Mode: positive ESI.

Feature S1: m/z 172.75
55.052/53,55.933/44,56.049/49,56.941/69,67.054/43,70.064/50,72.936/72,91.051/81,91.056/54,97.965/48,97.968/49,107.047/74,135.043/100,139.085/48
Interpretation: No confident match or formula. Elutes at 676 s.

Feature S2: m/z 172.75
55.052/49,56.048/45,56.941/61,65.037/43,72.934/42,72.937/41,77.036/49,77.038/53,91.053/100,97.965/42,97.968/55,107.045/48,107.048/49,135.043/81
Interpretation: Unassigned. Elutes at 675 s.

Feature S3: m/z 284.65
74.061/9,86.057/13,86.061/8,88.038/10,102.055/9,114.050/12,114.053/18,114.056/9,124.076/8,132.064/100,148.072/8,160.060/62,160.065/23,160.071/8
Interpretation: No confident match or formula. Elutes at 673 s.

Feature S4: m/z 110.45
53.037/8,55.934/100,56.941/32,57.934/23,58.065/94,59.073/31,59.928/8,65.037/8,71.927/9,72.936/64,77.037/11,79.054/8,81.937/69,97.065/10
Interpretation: Unknown. Elutes at 676 s.

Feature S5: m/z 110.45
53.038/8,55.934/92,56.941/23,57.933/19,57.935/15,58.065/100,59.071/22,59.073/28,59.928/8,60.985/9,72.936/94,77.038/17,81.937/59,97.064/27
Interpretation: No confident match or formula. Elutes at 673 s.

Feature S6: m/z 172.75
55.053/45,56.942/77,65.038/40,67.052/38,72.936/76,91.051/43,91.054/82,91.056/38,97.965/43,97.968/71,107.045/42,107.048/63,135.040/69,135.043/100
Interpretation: No annotation. Elutes at 676 s.

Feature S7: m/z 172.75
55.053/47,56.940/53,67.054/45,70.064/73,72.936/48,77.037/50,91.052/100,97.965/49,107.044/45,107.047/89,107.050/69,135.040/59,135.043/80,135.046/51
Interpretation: No confident match or formula. Elutes at 672 s.

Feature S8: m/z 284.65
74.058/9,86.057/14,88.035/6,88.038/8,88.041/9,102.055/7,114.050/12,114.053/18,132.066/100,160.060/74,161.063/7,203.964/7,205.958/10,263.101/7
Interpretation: Unassigned. Elutes at 670 s.

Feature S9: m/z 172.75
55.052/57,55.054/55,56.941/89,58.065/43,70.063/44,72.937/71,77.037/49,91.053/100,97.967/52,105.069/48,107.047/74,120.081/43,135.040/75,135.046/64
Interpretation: No annotation. Elutes at 674 s.

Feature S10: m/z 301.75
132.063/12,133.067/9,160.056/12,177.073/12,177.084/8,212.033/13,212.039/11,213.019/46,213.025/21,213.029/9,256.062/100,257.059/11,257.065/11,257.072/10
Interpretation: Unknown. Elutes at 676 s.

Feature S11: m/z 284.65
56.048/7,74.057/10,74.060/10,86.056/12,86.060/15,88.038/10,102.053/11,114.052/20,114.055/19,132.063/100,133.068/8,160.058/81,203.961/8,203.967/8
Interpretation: Small ions: 74.060 C3H8NO+. Elutes at 671 s.

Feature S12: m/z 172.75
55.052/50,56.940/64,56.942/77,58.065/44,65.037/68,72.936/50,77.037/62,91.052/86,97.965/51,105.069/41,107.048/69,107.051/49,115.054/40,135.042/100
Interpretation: No annotation. Elutes at 674 s.

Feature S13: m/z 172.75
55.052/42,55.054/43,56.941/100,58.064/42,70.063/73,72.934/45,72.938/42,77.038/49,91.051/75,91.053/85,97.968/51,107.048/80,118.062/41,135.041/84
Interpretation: Unknown. Elutes at 670 s.

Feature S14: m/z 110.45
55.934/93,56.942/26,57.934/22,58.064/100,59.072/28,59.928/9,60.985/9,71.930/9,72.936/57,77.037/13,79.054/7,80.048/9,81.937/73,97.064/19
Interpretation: Unassigned. Elutes at 672 s.

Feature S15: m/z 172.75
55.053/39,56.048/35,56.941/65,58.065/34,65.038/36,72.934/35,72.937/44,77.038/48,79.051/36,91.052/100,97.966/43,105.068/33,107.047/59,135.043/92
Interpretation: No confident match or formula. Elutes at 673 s.

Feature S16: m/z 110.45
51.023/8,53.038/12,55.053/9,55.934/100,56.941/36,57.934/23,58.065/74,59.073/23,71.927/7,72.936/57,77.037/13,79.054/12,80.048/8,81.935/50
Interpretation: Not annotated. Elutes at 676 s.

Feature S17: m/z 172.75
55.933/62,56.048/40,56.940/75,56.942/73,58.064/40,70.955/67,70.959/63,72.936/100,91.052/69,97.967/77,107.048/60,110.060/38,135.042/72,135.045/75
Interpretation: No annotation. Elutes at 677 s.

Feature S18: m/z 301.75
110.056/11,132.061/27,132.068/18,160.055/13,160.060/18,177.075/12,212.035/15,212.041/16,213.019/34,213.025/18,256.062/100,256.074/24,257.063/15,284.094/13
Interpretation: Not annotated. Elutes at 675 s.

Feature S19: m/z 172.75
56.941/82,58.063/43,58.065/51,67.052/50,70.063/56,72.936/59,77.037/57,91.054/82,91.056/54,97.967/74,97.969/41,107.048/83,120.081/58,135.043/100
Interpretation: No annotation. Elutes at 671 s.

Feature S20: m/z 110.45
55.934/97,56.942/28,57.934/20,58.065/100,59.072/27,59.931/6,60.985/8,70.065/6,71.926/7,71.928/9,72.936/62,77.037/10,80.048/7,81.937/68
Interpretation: Unknown. Elutes at 670 s.

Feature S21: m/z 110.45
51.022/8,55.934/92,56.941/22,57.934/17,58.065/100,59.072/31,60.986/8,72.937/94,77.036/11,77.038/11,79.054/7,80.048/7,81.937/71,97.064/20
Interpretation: No annotation. Elutes at 672 s.

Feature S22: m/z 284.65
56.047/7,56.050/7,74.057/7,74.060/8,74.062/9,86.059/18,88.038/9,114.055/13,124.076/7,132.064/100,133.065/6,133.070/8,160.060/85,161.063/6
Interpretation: Small ions: 74.060 C3H8NO+. Elutes at 675 s.

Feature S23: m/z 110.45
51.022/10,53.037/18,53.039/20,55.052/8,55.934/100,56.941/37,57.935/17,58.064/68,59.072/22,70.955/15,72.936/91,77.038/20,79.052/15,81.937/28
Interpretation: Not annotated. Elutes at 677 s.

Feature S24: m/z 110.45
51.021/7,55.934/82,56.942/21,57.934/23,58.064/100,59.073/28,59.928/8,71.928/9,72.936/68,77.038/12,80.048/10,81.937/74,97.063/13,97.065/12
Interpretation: Unknown. Elutes at 675 s.

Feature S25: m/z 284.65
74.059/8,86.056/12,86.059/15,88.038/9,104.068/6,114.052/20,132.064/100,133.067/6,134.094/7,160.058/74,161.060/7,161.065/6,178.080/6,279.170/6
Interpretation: No annotation. Elutes at 676 s.

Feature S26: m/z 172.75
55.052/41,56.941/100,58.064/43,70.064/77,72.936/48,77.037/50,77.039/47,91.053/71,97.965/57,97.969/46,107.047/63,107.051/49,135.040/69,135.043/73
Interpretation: Unassigned. Elutes at 670 s.

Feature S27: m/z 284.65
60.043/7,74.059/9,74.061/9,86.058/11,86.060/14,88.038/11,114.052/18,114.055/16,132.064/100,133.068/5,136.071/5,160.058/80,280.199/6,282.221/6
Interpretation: No annotation. Elutes at 677 s.

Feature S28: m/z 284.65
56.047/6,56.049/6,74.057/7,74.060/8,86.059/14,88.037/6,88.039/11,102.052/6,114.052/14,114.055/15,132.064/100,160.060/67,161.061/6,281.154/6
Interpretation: Small ions: 74.060 C3H8NO+, 56.049 C3H6N+. Elutes at 677 s.

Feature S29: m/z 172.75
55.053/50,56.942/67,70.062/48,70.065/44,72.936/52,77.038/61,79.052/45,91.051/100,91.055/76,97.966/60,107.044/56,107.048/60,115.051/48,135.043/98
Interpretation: Not annotated. Elutes at 672 s.

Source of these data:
Organism listed for the study: Water
Material: drinking water passive sampler extract
Method: in-house method, reversed-phase LC-HRMS
